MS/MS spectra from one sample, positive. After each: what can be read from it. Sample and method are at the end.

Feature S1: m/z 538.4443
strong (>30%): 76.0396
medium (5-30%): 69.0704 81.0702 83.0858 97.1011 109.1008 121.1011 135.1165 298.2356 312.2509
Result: [M+H]+ of C32H59NO5; a weak lead is CCCCCC=CCCCCCCCC(=O)OC(CCCCCCC)CCCCCCC(=O)NCC(=O)O or something close to it. Class: Carboxylic acids and derivatives. Retention time: 21.8 min.
Assigned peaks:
69.0704: C5H9+
76.0396: C2H6NO2+
81.0702: C6H9+
83.0858: C6H11+
97.1011: C7H13+
109.1008: C8H13+
121.1011: C9H13+
135.1165: C10H15+

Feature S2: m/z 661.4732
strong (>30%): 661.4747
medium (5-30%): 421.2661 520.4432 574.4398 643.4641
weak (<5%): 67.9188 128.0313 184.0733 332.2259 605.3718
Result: Likely formula C36H66N2O7 ([M+Na]+, ion C36H66N2NaO7+). Class: Carboxylic acids and derivatives. A better scan would help confirm this. Retention time: 22.3 min.
Possible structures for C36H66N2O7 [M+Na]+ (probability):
43% CC(C)CCCCCCCC=CCCC(=O)OC(CCCCCCCCCCC(C)C)CC(=O)NCC(=O)NC(CO)C(=O)O
11% CCCCCC=CCCCCCCCC(=O)OC(CCCCCCCC)CCCCCCC(=O)NCC(=O)NC(CO)C(=O)O
46% not listed
Assigned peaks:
128.0313: C3H7NNaO3+
184.0733: C10H11NNaO+
421.2661: C21H38N2NaO5+
643.4641: C36H64N2NaO6+ (H2O lost)
661.4747: precursor

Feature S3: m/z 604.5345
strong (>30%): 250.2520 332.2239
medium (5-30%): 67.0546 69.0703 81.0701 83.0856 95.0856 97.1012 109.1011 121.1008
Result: Low-mass fragments fit 121.1008 C9H13+, 109.1011 C8H13+, 97.1012 C7H13+, 95.0856 C7H11+, 83.0856 C6H11+, 81.0701 C6H9+, 69.0703 C5H9+, 67.0546 C5H7+. Retention time: 22.1 min.

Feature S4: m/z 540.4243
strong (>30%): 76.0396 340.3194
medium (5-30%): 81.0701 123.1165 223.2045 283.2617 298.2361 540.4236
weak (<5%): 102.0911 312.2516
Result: Likely formula C31H57NO6 ([M+H]+, ion C31H58NO6+). Class: Fatty Acyls. Retention time: 22.1 min.
Possible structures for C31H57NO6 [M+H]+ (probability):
22% CCCCCCCCCCCCCCCC(=O)OCCN1C(C)(C)CC(OC(=O)CCC(=O)O)CC1(C)C (in silico)
78% not listed
Assigned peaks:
76.0396: C2H6NO2+
81.0701: C6H9+
102.0911: C5H12NO+
123.1165: C9H15+
223.2045: C15H27O+
283.2617: C18H35O2+
298.2361: C17H32NO3+
312.2516: C18H34NO3+
340.3194: C21H42NO2+
540.4236: precursor

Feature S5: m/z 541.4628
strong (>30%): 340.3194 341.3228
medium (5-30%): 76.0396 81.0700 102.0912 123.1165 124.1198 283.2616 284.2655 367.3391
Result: Low-mass fragments fit 123.1165 C9H15+, 102.0912 C5H12NO+, 81.0700 C6H9+, 76.0396 C2H6NO2+. Retention time: 22.1 min.

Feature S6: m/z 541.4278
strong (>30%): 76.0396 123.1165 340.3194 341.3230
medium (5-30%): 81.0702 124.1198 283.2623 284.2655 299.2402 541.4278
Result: Best ion formula, uncertain: C31H58NO6+. The selected precursor is its M+1 isotope peak. Retention time: 22.1 min.

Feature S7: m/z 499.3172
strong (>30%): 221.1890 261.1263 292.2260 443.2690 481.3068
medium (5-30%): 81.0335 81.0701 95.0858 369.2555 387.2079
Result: [M+H]+ of C26H46N2O5S; a weak lead is CCCCCCCCCCC=C=CCC(=O)SCCNC(=O)CCNC(=O)C(O)C(C)(C)CO or something close to it. Retention time: 22.1 min.
Possible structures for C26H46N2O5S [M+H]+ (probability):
42% CCCCCCCCCCC=C=CCC(=O)SCCNC(=O)CCNC(=O)C(O)C(C)(C)CO
6% CCCCCCCCCCC=C=CCC(=O)N(CCC(=O)NCCS)C(=O)C(O)C(C)(C)CO
52% not listed
Assigned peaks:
81.0335: C5H5O+
81.0701: C6H9+
95.0858: C7H11+
221.1890: C15H25O+
292.2260: C18H30NO2+
369.2555: C20H37N2O2S+
387.2079: C19H33NO5S+•
443.2690: C23H41NO5S+•
481.3068: C26H45N2O4S+ (H2O lost)

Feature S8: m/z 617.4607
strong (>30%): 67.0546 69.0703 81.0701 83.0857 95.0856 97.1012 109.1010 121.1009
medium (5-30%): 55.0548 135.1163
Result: Low-mass fragments fit 135.1163 C10H15+, 121.1009 C9H13+, 109.1010 C8H13+, 97.1012 C7H13+, 95.0856 C7H11+, 83.0857 C6H11+, 81.0701 C6H9+, 69.0703 C5H9+, 67.0546 C5H7+, 55.0548 C4H7+. Ranked ion formulas (unconfirmed): C35H61N4O5+ (score 0.13, explains 96%); C34H65O9+ (score 0.13, explains 93%). Retention time: 22.3 min.

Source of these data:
Species: Aquimarina amphilecti
Instrument: Q Exactive Plus
Preparation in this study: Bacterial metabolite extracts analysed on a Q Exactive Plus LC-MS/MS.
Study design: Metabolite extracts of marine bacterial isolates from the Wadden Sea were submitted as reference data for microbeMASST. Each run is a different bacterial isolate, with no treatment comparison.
Setting: Wadden Sea isolate
Material: bacterial metabolite extract
Project: microbeMASST submission MPI Bremen
Accession: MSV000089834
